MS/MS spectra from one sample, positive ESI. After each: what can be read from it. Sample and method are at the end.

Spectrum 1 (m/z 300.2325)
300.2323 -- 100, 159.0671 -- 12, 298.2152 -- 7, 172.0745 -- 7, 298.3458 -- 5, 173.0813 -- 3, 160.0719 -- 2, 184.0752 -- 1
[M+H]+ of C20H29NO; a weak lead is 2-Undecyl-4(1H)-quinolinone, CCCCCCCCCCCc1cc(=O)c2ccccc2[nH]1 or something close to it. Class: Quinolines and derivatives. Eluted at 8.3 min.
Assigned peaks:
- 159.0671: C10H9NO+•
- 172.0745: C11H10NO+
- 300.2323: C20H30NO+ (precursor)
Chance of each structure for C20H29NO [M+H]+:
- 2-Undecyl-4(1H)-quinolinone, CCCCCCCCCCCc1cc(=O)c2ccccc2[nH]1 (0.66)
- other (0.34)

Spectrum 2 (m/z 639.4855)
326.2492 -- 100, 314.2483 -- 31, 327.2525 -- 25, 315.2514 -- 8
Tentative formulas, best first: C38H63N4O4+ (score 0.08, explains 96%). Eluted at 8.4 min.

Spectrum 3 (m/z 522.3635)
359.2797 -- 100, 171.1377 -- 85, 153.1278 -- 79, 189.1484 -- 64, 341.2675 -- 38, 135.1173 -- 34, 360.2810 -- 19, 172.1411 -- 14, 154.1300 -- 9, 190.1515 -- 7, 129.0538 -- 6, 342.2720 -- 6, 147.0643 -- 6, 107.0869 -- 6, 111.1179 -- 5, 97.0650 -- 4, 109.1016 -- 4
Likely formula C26H48O9 ([M+NH4]+, ion C26H52NO9+). Eluted at 8.5 min.
Assigned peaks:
- 97.0650: C6H9O+
- 109.1016: C8H13+
- 111.1179: C8H15+
- 129.0538: C6H9O3+
- 135.1173: C10H15+
- 147.0643: C6H11O4+
- 153.1278: C10H17O+
- 171.1377: C10H19O2+
- 189.1484: C10H21O3+
- 341.2675: C20H37O4+
- 359.2797: C20H39O5+
Chance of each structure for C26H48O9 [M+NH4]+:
- Rha-C10-C10, CCCCCCCC(CC(=O)O)OC(=O)CC(CCCCCCC)OC1OC(C)C(O)C(O)C1O (0.30)
- other (0.70)

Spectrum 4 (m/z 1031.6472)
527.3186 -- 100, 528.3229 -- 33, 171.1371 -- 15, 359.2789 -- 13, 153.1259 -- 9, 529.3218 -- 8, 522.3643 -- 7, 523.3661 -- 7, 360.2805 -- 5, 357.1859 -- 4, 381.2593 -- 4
Ion formula probably C52H96NaO18+. Some main peaks are unassigned, so the spectrum may be mixed. Eluted at 8.6 min.

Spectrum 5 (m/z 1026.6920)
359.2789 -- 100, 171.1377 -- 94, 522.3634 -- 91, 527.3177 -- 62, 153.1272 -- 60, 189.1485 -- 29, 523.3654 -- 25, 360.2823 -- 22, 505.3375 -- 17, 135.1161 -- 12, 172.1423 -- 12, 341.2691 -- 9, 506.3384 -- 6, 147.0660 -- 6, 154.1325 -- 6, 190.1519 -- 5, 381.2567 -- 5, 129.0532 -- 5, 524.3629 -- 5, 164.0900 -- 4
[2M+NH4]+ of C26H48O9; a weak lead is Rha-C10-C10, CCCCCCCC(CC(=O)O)OC(=O)CC(CCCCCCC)OC1OC(C)C(O)C(O)C1O or something close to it. Another ion of the same compound would help confirm this. Eluted at 8.6 min.
Assigned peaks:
- 135.1161: C10H15+
- 147.0660: C6H11O4+
- 153.1272: C10H17O+
- 171.1377: C10H19O2+
- 189.1485: C10H21O3+
- 341.2691: C20H37O4+
- 359.2789: C20H39O5+
- 381.2567: C29H33+
- 505.3375: C26H49O9+

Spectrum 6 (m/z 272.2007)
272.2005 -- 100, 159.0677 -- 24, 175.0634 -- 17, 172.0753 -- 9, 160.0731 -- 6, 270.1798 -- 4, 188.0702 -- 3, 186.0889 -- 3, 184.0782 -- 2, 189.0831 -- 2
The ion is C18H26NO+. A better scan would help confirm this. Eluted at 8.6 min.

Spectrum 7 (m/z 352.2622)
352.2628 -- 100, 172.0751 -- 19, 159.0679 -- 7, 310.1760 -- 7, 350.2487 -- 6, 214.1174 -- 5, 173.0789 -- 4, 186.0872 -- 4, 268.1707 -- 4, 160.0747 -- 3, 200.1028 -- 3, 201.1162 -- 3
[M+H]+ of C24H33NO; a weak lead is 2-pentadeca-6,9-dienyl-1H-quinolin-4-one, CCCCCC=CCC=CCCCCCc1cc(=O)c2ccccc2[nH]1 or something close to it. Class: Quinolines and derivatives. Eluted at 8.7 min.
Assigned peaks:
- 159.0679: C10H9NO+•
- 160.0747: C10H10NO+
- 172.0751: C11H10NO+
- 268.1707: C18H22NO+ (loss of C6H12)
- 352.2628: C24H34NO+ (precursor)
Chance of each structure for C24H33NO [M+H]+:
- 2-pentadeca-6,9-dienyl-1H-quinolin-4-one, CCCCCC=CCC=CCCCCCc1cc(=O)c2ccccc2[nH]1 (0.54)
- other (0.46)

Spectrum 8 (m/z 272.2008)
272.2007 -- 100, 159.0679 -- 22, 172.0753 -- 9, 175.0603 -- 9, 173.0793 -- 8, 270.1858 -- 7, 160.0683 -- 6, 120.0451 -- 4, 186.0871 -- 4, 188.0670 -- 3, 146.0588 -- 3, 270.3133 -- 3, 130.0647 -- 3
Likely 2-Nonylquinolin-4(1h)-One, CCCCCCCCCc1cc(=O)c2ccccc2[nH]1 or a close isomer (C18H25NO, [M+H]+). Class: Quinolines and derivatives. Eluted at 9.2 min.
Assigned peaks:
- 120.0451: C7H6NO+
- 130.0647: C9H8N+
- 146.0588: C9H8NO+
- 159.0679: C10H9NO+•
- 172.0753: C11H10NO+
- 272.2007: C18H26NO+ (precursor)
Chance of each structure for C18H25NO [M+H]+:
- 2-Nonylquinolin-4(1h)-One, CCCCCCCCCc1cc(=O)c2ccccc2[nH]1 (0.30)
- 3-methyl-2-octyl-1H-quinolin-4-one, CCCCCCCCc1[nH]c2ccccc2c(=O)c1C (0.04)
- other (0.66)

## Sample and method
Listed for the study as a whole: Pseudomonas, Stenotrophomonas, Achromobacter
MS platform: maXis
Health: cystic fibrosis lung isolate
Material: bacterial culture
Project: MicrobialIsolates CFlungs
